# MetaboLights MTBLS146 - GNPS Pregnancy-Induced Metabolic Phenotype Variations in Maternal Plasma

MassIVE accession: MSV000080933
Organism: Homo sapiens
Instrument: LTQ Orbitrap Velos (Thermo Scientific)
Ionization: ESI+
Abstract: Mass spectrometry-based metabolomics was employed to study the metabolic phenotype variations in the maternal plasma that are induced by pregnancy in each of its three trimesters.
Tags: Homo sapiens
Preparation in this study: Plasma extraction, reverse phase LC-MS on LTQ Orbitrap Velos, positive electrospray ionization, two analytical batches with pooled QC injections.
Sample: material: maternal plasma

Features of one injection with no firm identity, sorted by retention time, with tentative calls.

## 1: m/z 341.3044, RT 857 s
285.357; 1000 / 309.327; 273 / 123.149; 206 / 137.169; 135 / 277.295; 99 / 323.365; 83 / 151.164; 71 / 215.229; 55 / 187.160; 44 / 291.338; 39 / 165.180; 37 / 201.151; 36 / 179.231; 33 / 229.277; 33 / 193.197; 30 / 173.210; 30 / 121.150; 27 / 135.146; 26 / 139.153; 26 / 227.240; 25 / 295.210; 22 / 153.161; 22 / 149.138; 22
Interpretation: Best ion formula, uncertain: C21H41O3+. This scan alone may not settle the call. Much of the strong signal is not assigned to this ion.

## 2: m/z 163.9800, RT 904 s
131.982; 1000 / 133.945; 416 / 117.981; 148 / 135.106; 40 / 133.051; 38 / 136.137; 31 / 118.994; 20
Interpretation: Reads as inorganic or metal-containing ion. Confidence 0.80.

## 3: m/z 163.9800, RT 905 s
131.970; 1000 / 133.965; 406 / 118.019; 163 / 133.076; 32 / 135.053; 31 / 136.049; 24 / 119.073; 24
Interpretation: Reads as inorganic or metal-containing ion. This scan alone may not settle the call. Confidence 0.78.
